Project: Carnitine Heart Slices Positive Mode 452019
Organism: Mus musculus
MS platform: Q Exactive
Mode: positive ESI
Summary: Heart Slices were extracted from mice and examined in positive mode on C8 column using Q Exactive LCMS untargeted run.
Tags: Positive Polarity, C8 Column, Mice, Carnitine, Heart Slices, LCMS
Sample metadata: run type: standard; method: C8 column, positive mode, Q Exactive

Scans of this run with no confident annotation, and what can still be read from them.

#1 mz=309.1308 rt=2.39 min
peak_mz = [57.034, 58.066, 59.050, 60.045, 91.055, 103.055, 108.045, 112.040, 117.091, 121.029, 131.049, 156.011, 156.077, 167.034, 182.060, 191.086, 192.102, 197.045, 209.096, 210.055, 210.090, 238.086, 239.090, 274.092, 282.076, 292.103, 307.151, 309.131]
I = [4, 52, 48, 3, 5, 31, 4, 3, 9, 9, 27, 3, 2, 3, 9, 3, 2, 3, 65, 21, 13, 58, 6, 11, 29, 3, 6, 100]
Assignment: The ion is C14H22NaO6+. This ion alone may not settle the call.

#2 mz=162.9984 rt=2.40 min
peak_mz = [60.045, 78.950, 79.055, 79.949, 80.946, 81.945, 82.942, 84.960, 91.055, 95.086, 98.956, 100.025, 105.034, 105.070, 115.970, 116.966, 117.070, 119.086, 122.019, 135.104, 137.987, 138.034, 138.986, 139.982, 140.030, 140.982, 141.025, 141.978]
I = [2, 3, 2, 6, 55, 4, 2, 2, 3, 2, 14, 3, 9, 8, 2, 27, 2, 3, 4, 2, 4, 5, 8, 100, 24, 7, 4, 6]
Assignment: Likely inorganic or metal-containing ion. This scan alone may not settle the call.

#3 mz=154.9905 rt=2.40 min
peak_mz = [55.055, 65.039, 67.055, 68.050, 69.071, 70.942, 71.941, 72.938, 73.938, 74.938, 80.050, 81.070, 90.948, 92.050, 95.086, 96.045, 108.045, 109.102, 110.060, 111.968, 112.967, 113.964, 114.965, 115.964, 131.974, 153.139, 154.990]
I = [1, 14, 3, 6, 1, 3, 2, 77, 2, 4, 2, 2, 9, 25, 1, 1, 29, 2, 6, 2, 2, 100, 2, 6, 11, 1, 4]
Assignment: Reads as iron adduct ion (FeC4H7N2O+). This scan alone may not settle the call.

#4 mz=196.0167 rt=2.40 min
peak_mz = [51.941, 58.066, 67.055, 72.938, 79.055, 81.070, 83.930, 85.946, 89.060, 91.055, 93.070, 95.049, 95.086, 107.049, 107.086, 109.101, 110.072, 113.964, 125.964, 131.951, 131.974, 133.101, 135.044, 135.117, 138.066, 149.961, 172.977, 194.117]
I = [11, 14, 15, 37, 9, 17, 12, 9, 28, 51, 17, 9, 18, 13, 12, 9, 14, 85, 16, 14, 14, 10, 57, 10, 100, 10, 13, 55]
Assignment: Fragments with one fitting formula: 107.049 C7H7O+, 95.049 C6H7O+, 91.055 C7H7+, 79.055 C6H7+. Possible markers: 91.055 (benzyl or tropylium). No formula scored well. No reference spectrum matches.

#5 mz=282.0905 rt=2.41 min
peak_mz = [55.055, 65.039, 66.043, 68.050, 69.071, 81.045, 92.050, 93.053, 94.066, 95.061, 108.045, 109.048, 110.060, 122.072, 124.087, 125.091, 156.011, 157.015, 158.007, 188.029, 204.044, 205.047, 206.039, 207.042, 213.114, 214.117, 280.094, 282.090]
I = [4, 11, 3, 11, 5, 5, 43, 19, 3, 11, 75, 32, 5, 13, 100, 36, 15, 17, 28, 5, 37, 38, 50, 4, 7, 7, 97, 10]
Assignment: Losses from the precursor: C6H6 to 204.044. Fragments with one fitting formula: 124.087 C6H10N3+, 122.072 C6H8N3+, 108.045 C6H6NO+, 95.061 C5H7N2+, 92.050 C6H6N+, 81.045 C4H5N2+. No formula scored well. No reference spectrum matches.

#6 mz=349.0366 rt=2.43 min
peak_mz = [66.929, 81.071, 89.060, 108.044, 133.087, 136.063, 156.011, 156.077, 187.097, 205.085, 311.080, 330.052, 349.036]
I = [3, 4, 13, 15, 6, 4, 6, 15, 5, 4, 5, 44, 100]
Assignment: Ion formula probably C12H14KN4O4S+. This scan alone may not settle the call.
Peak assignments: 81.071 = C6H9+; 89.060 = C4H9O2+; 108.044 = C6H6NO+; 136.063 = C7H8N2O+•; 156.011 = C6H6NO2S+; 156.077 = C6H10N3O2+; 187.097 = C10H11N4+; 349.036 = C12H14KN4O4S+ (precursor)

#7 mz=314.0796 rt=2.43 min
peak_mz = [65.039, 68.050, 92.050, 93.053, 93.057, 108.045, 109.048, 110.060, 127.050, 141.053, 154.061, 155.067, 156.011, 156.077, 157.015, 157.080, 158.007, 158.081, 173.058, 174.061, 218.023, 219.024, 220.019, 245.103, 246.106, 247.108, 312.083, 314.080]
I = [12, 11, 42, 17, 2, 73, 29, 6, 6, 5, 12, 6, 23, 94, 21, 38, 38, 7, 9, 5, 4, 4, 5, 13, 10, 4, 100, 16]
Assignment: Fragments with one fitting formula: 156.077 C6H10N3O2+, 154.061 C6H8N3O2+, 110.060 C6H8NO+, 108.045 C6H6NO+, 92.050 C6H6N+. No formula scored well. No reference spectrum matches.

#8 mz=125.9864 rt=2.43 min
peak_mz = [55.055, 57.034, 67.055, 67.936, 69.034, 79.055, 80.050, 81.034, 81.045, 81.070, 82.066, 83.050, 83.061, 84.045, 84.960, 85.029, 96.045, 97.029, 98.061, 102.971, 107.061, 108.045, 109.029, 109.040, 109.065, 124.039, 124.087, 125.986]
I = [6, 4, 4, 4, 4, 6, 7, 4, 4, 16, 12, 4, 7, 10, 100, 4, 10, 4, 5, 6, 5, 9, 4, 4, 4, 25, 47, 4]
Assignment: No formula scored well. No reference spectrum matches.

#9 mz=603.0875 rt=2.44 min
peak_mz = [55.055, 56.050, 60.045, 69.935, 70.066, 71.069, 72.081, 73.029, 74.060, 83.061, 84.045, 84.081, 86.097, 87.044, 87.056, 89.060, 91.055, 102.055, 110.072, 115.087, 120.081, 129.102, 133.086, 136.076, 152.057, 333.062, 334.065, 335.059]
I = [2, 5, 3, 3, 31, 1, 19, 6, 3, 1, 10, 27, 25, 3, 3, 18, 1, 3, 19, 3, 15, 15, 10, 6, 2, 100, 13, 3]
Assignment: Fragments with one fitting formula: 136.076 C8H10NO+, 133.086 C6H13O3+, 129.102 C6H13N2O+, 120.081 C8H10N+, 110.072 C5H8N3+, 89.060 C4H9O2+, 86.097 C5H12N+, 84.081 C5H10N+, 84.045 C4H6NO+, 73.029 C3H5O2+. Possible markers: 120.081 (phenylalanine immonium), 110.072 (histidine immonium), 89.060 (polyethylene glycol unit). No formula scored well. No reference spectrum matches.

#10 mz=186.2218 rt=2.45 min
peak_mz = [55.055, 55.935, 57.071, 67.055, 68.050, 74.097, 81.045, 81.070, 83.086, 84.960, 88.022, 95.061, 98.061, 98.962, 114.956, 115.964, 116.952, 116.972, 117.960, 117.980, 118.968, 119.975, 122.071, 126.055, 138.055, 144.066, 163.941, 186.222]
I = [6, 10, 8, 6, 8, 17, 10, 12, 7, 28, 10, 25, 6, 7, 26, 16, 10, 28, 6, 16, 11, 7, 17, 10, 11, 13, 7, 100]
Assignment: Ion formula probably C12H28N+. This scan alone may not settle the call. Some main peaks are unassigned, so the spectrum may be mixed.

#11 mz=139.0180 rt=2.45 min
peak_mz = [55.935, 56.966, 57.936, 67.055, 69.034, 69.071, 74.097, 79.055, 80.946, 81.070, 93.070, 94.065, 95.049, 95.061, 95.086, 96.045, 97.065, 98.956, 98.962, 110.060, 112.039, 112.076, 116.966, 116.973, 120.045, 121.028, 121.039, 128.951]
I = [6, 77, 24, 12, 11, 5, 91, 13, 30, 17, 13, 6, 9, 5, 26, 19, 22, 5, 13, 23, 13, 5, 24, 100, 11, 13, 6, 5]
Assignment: Likely inorganic or metal-containing ion. This scan alone may not settle the call.

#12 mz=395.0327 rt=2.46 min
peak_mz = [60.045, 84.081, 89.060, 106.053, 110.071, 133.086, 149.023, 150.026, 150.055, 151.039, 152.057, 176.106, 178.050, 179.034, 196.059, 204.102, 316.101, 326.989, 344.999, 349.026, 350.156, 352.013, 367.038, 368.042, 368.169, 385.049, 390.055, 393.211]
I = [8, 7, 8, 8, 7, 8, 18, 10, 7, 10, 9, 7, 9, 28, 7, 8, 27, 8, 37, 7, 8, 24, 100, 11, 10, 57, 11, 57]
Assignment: Losses from the precursor: CO to 367.038. Fragments with one fitting formula: 150.055 C8H8NO2+, 133.086 C6H13O3+, 89.060 C4H9O2+, 84.081 C5H10N+. No formula scored well. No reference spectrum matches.

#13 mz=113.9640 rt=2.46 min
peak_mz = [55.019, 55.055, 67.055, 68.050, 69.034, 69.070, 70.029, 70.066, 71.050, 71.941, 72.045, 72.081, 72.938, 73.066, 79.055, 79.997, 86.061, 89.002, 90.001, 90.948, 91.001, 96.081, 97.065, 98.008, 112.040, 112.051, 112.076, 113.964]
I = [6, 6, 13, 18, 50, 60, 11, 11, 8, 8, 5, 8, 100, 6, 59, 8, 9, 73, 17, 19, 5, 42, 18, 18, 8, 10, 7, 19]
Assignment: Reads as iron adduct ion (FeC2H4NO+). This scan alone may not settle the call.

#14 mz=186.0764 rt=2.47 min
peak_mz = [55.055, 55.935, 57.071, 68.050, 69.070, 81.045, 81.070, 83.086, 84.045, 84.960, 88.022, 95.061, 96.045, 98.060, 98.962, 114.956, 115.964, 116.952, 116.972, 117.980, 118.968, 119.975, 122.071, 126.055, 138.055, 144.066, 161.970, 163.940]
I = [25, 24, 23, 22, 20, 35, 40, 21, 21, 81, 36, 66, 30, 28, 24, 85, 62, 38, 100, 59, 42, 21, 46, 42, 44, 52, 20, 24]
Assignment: Ion formula probably C8H12NO4+. This ion alone may not settle the call. Some main peaks are unassigned, so the spectrum may be mixed.

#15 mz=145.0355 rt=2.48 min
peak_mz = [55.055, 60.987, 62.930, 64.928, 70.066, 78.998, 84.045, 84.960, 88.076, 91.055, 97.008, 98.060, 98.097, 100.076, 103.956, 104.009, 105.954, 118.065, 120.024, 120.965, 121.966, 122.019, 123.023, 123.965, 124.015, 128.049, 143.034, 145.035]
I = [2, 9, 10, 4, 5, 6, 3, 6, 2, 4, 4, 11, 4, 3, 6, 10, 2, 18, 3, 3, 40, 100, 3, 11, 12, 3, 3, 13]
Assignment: No formula scored well. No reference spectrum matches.

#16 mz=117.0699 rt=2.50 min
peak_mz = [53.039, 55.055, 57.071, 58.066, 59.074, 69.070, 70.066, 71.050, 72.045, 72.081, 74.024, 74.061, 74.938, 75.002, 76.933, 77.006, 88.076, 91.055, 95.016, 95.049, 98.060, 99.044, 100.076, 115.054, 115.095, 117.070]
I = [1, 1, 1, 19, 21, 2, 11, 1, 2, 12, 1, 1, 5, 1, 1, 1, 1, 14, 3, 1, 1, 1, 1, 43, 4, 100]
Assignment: Fragments with one fitting formula: 115.054 C9H7+, 91.055 C7H7+. Possible markers: 91.055 (benzyl or tropylium). No formula scored well. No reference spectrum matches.

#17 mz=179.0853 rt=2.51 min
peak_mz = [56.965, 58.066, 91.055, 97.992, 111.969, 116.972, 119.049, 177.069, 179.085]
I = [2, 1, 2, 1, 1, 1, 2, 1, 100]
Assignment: Ion formula probably C14H11+. This scan alone may not settle the call.

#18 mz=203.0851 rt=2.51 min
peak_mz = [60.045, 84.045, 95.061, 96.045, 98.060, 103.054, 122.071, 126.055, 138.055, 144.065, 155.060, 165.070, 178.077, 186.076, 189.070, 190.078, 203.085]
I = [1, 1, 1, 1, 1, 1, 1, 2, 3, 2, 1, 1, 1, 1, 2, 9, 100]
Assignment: Ion formula probably C16H11+. Possibly formed in the source.

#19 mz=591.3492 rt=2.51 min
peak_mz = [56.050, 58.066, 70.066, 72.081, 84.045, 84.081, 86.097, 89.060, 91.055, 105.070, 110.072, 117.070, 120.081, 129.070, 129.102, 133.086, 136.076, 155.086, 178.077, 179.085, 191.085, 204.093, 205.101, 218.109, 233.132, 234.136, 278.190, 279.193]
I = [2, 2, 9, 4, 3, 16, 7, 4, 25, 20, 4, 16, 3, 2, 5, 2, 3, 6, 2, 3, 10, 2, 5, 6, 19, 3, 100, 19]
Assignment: Fragments with one fitting formula: 155.086 C12H11+, 129.102 C6H13N2O+, 117.070 C9H9+, 105.070 C8H9+, 91.055 C7H7+, 86.097 C5H12N+, 84.081 C5H10N+. Possible markers: 91.055 (benzyl or tropylium), 84.081 (lysine or pipecolate immonium). Ranked ion formulas (unconfirmed): C29H55N2O6S2+ (score 0.19, explains 86%); C29H47N6O7+ (score 0.10, explains 89%). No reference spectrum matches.
